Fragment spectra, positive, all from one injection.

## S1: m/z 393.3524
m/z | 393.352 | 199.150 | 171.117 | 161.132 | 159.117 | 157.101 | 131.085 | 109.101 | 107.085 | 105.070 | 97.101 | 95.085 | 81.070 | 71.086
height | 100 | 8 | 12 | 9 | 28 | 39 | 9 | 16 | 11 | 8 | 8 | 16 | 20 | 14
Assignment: Tentative composition C29H45+. Another ion of the same compound would help confirm this. (p = 0.65). RT = 6.6 min.
Fragment ions: 71.086 = C5H11+; 81.070 = C6H9+; 95.085 = C7H11+; 97.101 = C7H13+; 105.070 = C8H9+; 107.085 = C8H11+; 109.101 = C8H13+; 131.085 = C10H11+; 157.101 = C12H13+; 159.117 = C12H15+; 161.132 = C12H17+; 171.117 = C13H15+; 393.352 = C29H45+ precursor

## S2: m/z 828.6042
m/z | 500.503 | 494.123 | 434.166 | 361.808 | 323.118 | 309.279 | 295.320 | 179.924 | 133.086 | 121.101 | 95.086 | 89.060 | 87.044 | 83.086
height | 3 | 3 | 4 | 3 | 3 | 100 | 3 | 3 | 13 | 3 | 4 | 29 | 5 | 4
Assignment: [M+NH4]+ of C42H82O14; a weak lead is CCCCCCCCC=CCCCCCCCC(=O)OCCOCCOCCOCCOCCOCCOCCOCCOCCOCCOCCOCCO or something close to it. (p = 0.65). RT = 6.6 min.
Fragment ions: 87.044 = C4H7O2+; 89.060 = C4H9O2+; 95.086 = C7H11+; 133.086 = C6H13O3+; 309.279 = C20H37O2+
Ranked candidates for C42H82O14 [M+NH4]+: CCCCCCCCC=CCCCCCCCC(=O)OCCOCCOCCOCCOCCOCCOCCOCCOCCOCCOCCOCCO 65%; none of these 35%

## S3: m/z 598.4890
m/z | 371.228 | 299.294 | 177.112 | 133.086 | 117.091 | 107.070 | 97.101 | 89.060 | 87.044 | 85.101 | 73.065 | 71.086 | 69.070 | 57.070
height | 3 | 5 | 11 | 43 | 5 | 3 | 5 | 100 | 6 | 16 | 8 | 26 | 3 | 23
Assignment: [M+NH4]+ of C31H64O9; a weak lead is CCCCCCCCCCCCCCCOCCOCCOCCOCCOCCOCCOCCOCCO or something close to it. (p = 0.64). RT = 6.7 min.
Fragment ions: 57.070 = C4H9+; 71.086 = C5H11+; 73.065 = C4H9O+; 85.101 = C6H13+; 87.044 = C4H7O2+; 97.101 = C7H13+; 117.091 = C6H13O2+; 299.294 = C19H39O2+
Ranked candidates for C31H64O9 [M+NH4]+: CCCCCCCCCCCCCCCOCCOCCOCCOCCOCCOCCOCCOCCO 64%; none of these 36%

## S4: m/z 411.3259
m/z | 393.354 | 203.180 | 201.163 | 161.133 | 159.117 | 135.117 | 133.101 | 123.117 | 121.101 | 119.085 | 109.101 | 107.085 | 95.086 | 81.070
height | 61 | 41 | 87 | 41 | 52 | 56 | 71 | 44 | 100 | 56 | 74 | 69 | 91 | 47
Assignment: Tentative formulas, best first: C28H43O2+ 0.87. Under C28H43O2+: peaks explained: 203.180 C15H23+, 201.163 C15H21+, 161.133 C12H17+, 159.117 C12H15+, 135.117 C10H15+, 133.101 C10H13+, 123.117 C9H15+, 121.101 C9H13+, 119.085 C9H11+, 109.101 C8H13+, 107.085 C8H11+, 95.086 C7H11+, 81.070 C6H9+. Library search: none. RT = 6.7 min

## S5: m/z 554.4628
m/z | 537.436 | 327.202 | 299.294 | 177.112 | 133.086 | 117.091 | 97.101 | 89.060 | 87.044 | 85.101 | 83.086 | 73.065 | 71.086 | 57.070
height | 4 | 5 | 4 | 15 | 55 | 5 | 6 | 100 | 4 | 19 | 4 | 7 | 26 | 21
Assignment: [M+NH4]+ of C29H60O8; a weak lead is CCCCCCCCCCCCCCCOCCOCCOCCOCCOCCOCCOCCO or something close to it. Likely class: Organooxygen compounds. (p = 0.65). RT = 6.7 min.
Fragment ions: 57.070 = C4H9+; 71.086 = C5H11+; 73.065 = C4H9O+; 85.101 = C6H13+; 97.101 = C7H13+; 117.091 = C6H13O2+; 299.294 = C19H39O2+; 327.202 = C14H31O8+; 537.436 = C29H61O8+ (loss of NH3)
Ranked candidates for C29H60O8 [M+NH4]+: CCCCCCCCCCCCCCCOCCOCCOCCOCCOCCOCCOCCO 65%; none of these 35%

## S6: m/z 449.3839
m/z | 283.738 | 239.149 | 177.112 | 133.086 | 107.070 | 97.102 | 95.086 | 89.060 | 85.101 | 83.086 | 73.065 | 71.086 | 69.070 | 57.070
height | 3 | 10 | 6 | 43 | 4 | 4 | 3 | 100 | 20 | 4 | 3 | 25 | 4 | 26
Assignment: [M+H]+ of C25H52O6; a weak lead is CCCCCCCCCCCCCCCOCCOCCOCCOCCOCCO or something close to it. (p = 0.63). RT = 6.7 min.
Fragment ions: 57.070 = C4H9+; 71.086 = C5H11+; 83.086 = C6H11+; 85.101 = C6H13+; 239.149 = C10H23O6+
Ranked candidates for C25H52O6 [M+H]+: CCCCCCCCCCCCCCCOCCOCCOCCOCCOCCO 63%; none of these 37%

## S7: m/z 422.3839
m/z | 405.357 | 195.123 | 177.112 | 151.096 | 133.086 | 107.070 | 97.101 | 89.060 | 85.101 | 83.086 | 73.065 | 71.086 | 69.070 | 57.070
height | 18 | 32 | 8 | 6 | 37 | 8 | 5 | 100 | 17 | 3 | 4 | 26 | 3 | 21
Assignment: [M+NH4]+ of C23H48O5; a weak lead is 2-[2-[2-(2-pentadecoxyethoxy)ethoxy]ethoxy]ethanol, CCCCCCCCCCCCCCCOCCOCCOCCOCCO or something close to it. (p = 0.53). RT = 6.8 min.
Fragment ions: 57.070 = C4H9+; 71.086 = C5H11+; 73.065 = C4H9O+; 85.101 = C6H13+; 97.101 = C7H13+; 107.070 = C4H11O3+; 151.096 = C6H15O4+; 195.123 = C8H19O5+; 405.357 = C23H49O5+ (loss of NH3)
Ranked candidates for C23H48O5 [M+NH4]+: 2-[2-[2-(2-pentadecoxyethoxy)ethoxy]ethoxy]ethanol, CCCCCCCCCCCCCCCOCCOCCOCCOCCO 41%; none of these 59%

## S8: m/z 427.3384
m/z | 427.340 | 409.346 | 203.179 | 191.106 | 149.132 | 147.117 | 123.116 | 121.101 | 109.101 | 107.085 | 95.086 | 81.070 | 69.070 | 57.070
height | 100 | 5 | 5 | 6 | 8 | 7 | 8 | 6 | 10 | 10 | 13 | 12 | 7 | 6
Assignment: [M+Na]+ of C23H48O5; a weak lead is 2-[2-[2-(2-pentadecoxyethoxy)ethoxy]ethoxy]ethanol, CCCCCCCCCCCCCCCOCCOCCOCCOCCO or something close to it. Another ion of the same compound would help confirm this. (p = 0.64). RT = 6.8 min.
Fragment ions: 57.070 = C4H9+; 69.070 = C5H9+; 81.070 = C6H9+; 95.086 = C7H11+; 107.085 = C8H11+; 109.101 = C8H13+; 121.101 = C9H13+; 123.116 = C9H15+; 147.117 = C11H15+; 149.132 = C11H17+; 203.179 = C15H23+; 427.340 = C23H48NaO5+ precursor

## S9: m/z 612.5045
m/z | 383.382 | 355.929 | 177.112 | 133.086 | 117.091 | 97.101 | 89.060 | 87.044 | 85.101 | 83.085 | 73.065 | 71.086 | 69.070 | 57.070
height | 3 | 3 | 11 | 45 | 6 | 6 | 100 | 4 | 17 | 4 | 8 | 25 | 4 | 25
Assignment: [M+NH4]+ of C32H66O9; a weak lead is CCCCCCCCCCCCOCCOCCOCCOCCOCCOCCOCCOCCOCCCC or something close to it. (p = 0.64). RT = 6.9 min.
Fragment ions: 57.070 = C4H9+; 71.086 = C5H11+; 73.065 = C4H9O+; 85.101 = C6H13+; 97.101 = C7H13+; 117.091 = C6H13O2+
Ranked candidates for C32H66O9 [M+NH4]+: CCCCCCCCCCCCOCCOCCOCCOCCOCCOCCOCCOCCOCCCC 64%; CCCCCCCCCCCCCCCCOCCOCCOCCOCCOCCOCCOCCOCCO 4%; none of these 32%

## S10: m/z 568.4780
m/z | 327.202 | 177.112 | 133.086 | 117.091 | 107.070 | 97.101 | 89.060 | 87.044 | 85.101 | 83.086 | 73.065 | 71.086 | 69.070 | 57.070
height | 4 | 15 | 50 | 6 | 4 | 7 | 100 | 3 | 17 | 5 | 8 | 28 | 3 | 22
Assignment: [M+NH4]+ of C30H62O8; a weak lead is CCCCCCCCCCCCCCCCOCCOCCOCCOCCOCCOCCOCCO or something close to it. Likely class: Organooxygen compounds. (p = 0.66). RT = 6.9 min.
Fragment ions: 57.070 = C4H9+; 71.086 = C5H11+; 73.065 = C4H9O+; 83.086 = C6H11+; 85.101 = C6H13+; 97.101 = C7H13+; 117.091 = C6H13O2+
Ranked candidates for C30H62O8 [M+NH4]+: CCCCCCCCCCCCCCCCOCCOCCOCCOCCOCCOCCOCCO 66%; none of these 34%

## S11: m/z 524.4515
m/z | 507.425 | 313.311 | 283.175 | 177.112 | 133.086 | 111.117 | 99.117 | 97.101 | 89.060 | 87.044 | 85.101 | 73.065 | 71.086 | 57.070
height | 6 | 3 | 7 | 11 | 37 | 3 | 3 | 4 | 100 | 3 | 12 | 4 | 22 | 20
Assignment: [M+NH4]+ of C28H58O7; a weak lead is CCCCCCCCCCCCCCCCOCCOCCOCCOCCOCCOCCO or something close to it. (p = 0.66). RT = 7.0 min.
Fragment ions: 57.070 = C4H9+; 71.086 = C5H11+; 73.065 = C4H9O+; 85.101 = C6H13+; 283.175 = C12H27O7+; 507.425 = C28H59O7+ (loss of NH3)
Ranked candidates for C28H58O7 [M+NH4]+: CCCCCCCCCCCCCCCCOCCOCCOCCOCCOCCOCCO 66%; none of these 34%

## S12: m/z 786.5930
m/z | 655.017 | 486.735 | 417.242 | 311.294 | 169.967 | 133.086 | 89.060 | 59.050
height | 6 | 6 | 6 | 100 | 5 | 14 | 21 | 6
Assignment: [M+NH4]+ of C40H80O13; a weak lead is CCCCCCCCCCCCCCCCCC(=O)OCCOCCOCCOCCOCCOCCOCCOCCOCCOCCOCCO or something close to it. (p = 0.66). RT = 7.0 min.
Fragment ions: 59.050 = C3H7O+; 89.060 = C4H9O2+; 133.086 = C6H13O3+; 311.294 = C20H39O2+
Ranked candidates for C40H80O13 [M+NH4]+: CCCCCCCCCCCCCCCCCC(=O)OCCOCCOCCOCCOCCOCCOCCOCCOCCOCCOCCO 66%; none of these 34%

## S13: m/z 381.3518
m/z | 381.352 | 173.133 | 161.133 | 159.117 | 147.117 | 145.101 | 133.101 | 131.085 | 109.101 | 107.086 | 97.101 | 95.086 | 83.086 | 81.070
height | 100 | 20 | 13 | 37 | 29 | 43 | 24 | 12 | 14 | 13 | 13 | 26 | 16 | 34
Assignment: C28H45+; most likely C28H48O2 as [M+H-2H2O]+. No structure assigned. (p = 0.83). RT = 7.1 min.
Fragment ions: 81.070 = C6H9+; 83.086 = C6H11+; 95.086 = C7H11+; 97.101 = C7H13+; 107.086 = C8H11+; 109.101 = C8H13+; 131.085 = C10H11+; 133.101 = C10H13+; 145.101 = C11H13+; 147.117 = C11H15+; 159.117 = C12H15+; 161.133 = C12H17+; 173.133 = C13H17+; 381.352 = C28H45+ precursor

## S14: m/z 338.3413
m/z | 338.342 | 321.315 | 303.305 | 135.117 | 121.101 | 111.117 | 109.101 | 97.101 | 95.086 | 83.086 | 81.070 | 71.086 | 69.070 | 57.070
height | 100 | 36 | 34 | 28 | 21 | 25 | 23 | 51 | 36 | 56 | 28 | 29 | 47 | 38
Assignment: C22H44NO+; most likely C22H43NO as [M+H]+. No structure assigned. Likely class: Fatty Acyls. (p = 0.96). RT = 7.3 min.
Fragment ions: 57.070 = C4H9+; 69.070 = C5H9+; 71.086 = C5H11+; 81.070 = C6H9+; 83.086 = C6H11+; 95.086 = C7H11+; 97.101 = C7H13+; 109.101 = C8H13+; 111.117 = C8H15+; 121.101 = C9H13+; 135.117 = C10H15+; 303.305 = C22H39+ (loss of H2O + NH3); 321.315 = C22H41O+ (loss of NH3); 338.342 = C22H44NO+ precursor

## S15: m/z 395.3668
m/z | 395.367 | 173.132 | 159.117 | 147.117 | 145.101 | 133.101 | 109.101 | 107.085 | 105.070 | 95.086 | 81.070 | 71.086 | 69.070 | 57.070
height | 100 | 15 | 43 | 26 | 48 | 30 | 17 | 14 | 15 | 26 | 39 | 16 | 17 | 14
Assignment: C29H47+; most likely C29H50O2 as [M+H-2H2O]+. No structure assigned. Likely class: Steroids and steroid derivatives. (p = 0.86). RT = 7.3 min.
Fragment ions: 57.070 = C4H9+; 69.070 = C5H9+; 71.086 = C5H11+; 81.070 = C6H9+; 95.086 = C7H11+; 105.070 = C8H9+; 107.085 = C8H11+; 109.101 = C8H13+; 133.101 = C10H13+; 145.101 = C11H13+; 147.117 = C11H15+; 159.117 = C12H15+; 173.132 = C13H17+; 395.367 = C29H47+ precursor

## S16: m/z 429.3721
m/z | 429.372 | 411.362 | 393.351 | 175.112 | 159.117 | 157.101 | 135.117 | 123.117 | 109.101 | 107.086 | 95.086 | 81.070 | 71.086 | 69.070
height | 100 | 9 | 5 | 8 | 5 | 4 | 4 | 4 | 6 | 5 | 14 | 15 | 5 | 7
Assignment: [M+H]+ of C29H48O2; a weak lead is CCC(CCC(C)C1CCC2C3C(=O)C=C4CC(O)CCC4(C)C3CCC12C)C(C)C or something close to it. (p = 0.51). RT = 7.5 min.
Fragment ions: 69.070 = C5H9+; 71.086 = C5H11+; 81.070 = C6H9+; 95.086 = C7H11+; 107.086 = C8H11+; 109.101 = C8H13+; 123.117 = C9H15+; 135.117 = C10H15+; 157.101 = C12H13+; 159.117 = C12H15+; 175.112 = C12H15O+; 393.351 = C29H45+ (loss of 2 H2O); 411.362 = C29H47O+ (loss of H2O); 429.372 = C29H49O2+ precursor
Ranked candidates for C29H48O2 [M+H]+: CCC(CCC(C)C1CCC2C3C(=O)C=C4CC(O)CCC4(C)C3CCC12C)C(C)C 38%; Stigmastane-3,6-dione, CCC(CCC(C)C1CCC2C3CC(=O)C4CC(=O)CCC4(C)C3CCC12C)C(C)C 8%; CCC(CCC(C)C1CCC2C3C(C=O)=C4CC(O)CCC4(C)C3CCC12C)C(C)C 4%; CCC(CCC(C)C1CCC2C3C(=O)C(=O)C4CCCCC4(C)C3CCC12C)C(C)C 3%; none of these 47%

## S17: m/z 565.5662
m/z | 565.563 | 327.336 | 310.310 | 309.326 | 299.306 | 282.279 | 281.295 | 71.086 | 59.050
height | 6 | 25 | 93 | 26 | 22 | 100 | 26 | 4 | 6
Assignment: [M+H]+ of C36H72N2O2; probably N-[2-(hexadecanoylamino)ethyl]octadecanamide, CCCCCCCCCCCCCCCCCC(=O)NCCNC(=O)CCCCCCCCCCCCCCC or a near isomer. (p = 0.73). RT = 7.7 min.
Fragment ions: 59.050 = C3H7O+; 71.086 = C5H11+; 281.295 = C18H37N2+; 282.279 = C18H36NO+; 299.306 = C18H39N2O+; 309.326 = C20H41N2+; 310.310 = C20H40NO+; 565.563 = C36H73N2O2+ precursor
Ranked candidates for C36H72N2O2 [M+H]+: N-[2-(hexadecanoylamino)ethyl]octadecanamide, CCCCCCCCCCCCCCCCCC(=O)NCCNC(=O)CCCCCCCCCCCCCCC 73%; none of these 27%

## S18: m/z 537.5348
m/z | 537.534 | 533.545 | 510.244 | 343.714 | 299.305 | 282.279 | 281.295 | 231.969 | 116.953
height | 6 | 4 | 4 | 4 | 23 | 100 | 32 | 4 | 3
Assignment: [M+H]+ of C34H68N2O2; probably N-[2-(hexadecanoylamino)ethyl]hexadecanamide, CCCCCCCCCCCCCCCC(=O)NCCNC(=O)CCCCCCCCCCCCCCC or a near isomer. (p = 0.72). RT = 9.7 min.
Fragment ions: 281.295 = C18H37N2+; 282.279 = C18H36NO+; 537.534 = C34H69N2O2+ precursor
Ranked candidates for C34H68N2O2 [M+H]+: N-[2-(hexadecanoylamino)ethyl]hexadecanamide, CCCCCCCCCCCCCCCC(=O)NCCNC(=O)CCCCCCCCCCCCCCC 72%; 2-hexyl-N-[2-(2-hexyldecanoylamino)ethyl]decanamide, CCCCCCCCC(CCCCCC)C(=O)NCCNC(=O)C(CCCCCC)CCCCCCCC 4%; none of these 24%

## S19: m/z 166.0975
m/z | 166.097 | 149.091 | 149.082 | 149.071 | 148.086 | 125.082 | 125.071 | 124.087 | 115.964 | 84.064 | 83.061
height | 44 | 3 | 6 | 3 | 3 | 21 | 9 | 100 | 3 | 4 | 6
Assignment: C8H12N3O+; most likely C8H11N3O as [M+H]+. No structure assigned. (p = 0.88). RT = 10.2 min.
Fragment ions: 83.061 = C4H7N2+ (loss of C4H5NO); 124.087 = C6H10N3+ (loss of C2H2O); 125.071 = C6H9N2O+ (loss of C2H3N); 166.097 = C8H12N3O+ precursor
Ranked candidates for C8H11N3O [M+H]+: N-(2,5-dimethylpyrimidin-4-yl)acetamide, CC(=O)Nc1nc(C)ncc1C (in silico) 9%; CC(=O)Nc1cnc(C)nc1C (in silico) 4%; CC(=O)Nc1nc(C)cnc1C (in silico) 4%; none of these 83%

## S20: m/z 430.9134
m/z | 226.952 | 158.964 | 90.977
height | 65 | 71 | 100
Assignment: Reads as salt cluster ion (C6H6O12Na7+). (p = 0.84). RT = 10.2 min

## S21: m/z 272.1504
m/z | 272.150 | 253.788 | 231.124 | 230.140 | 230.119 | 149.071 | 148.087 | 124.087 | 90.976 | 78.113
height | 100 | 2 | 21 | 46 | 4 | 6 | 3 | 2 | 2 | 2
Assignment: Likely inorganic or metal-containing ion. A better scan would help confirm this. (p = 0.78). RT = 10.2 min

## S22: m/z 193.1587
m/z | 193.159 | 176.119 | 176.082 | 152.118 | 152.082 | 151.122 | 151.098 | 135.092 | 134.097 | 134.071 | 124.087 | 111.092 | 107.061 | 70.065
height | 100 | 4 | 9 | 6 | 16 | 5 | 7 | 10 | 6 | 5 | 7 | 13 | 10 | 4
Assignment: Low-mass fragments fit 152.118 C8H14N3+, 135.092 C8H11N2+, 134.097 C9H12N+, 124.087 C6H10N3+. Formula: undetermined. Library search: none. RT = 10.2 min

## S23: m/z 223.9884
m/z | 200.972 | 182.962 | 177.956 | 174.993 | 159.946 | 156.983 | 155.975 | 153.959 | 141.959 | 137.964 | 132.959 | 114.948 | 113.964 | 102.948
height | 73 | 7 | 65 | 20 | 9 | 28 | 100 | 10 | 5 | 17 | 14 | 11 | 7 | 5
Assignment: Likely inorganic or metal-containing ion. (p = 0.80). RT = 10.2 min

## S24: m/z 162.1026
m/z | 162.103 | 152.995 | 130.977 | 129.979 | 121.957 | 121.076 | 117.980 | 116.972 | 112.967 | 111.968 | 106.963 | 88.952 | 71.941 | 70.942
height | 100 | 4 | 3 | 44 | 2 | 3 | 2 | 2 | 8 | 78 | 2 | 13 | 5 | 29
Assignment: Tentative composition C9H12N3+. Much of the strong signal is not assigned to this ion. RT = 10.2 min

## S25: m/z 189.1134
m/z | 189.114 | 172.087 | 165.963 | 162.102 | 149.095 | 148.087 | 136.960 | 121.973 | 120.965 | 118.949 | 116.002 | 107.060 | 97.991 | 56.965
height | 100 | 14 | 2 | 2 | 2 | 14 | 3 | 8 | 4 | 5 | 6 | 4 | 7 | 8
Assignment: The ion is C10H13N4+. A better scan would help confirm this. RT = 10.3 min

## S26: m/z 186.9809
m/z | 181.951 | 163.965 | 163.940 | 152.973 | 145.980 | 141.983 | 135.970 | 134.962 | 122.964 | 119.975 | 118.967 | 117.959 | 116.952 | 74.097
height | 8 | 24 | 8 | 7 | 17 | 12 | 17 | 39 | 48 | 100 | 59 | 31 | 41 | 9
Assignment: Likely inorganic or metal-containing ion. (p = 0.80). RT = 10.3 min

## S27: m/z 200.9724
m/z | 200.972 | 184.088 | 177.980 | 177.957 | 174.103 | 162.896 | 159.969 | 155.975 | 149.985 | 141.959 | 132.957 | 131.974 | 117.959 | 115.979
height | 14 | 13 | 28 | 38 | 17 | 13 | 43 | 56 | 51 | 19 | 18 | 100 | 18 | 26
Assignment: Likely inorganic or metal-containing ion. (p = 0.80). RT = 10.3 min

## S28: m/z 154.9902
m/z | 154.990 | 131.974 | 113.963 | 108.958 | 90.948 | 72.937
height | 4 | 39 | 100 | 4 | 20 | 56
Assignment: Likely inorganic or metal-containing ion. (p = 0.80). RT = 10.3 min

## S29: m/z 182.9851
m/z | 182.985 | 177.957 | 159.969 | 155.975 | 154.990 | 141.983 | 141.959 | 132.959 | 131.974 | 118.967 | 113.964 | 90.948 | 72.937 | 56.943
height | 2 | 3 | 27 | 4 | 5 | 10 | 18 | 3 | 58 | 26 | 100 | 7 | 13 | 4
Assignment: Likely inorganic or metal-containing ion. (p = 0.80). RT = 10.3 min

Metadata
Organism or sample type: Homo sapiens
Mass spectrometer: Q Exactive
Method: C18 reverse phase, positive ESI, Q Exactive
Clinical group: Staphylococcus aureus device infection
Time: day 12
Treatment: bacteriophage therapy with antibiotics
Material: nasal cavity swab
Extract: ethanol-water (1:1)
Project: Bacteriophage
Keywords: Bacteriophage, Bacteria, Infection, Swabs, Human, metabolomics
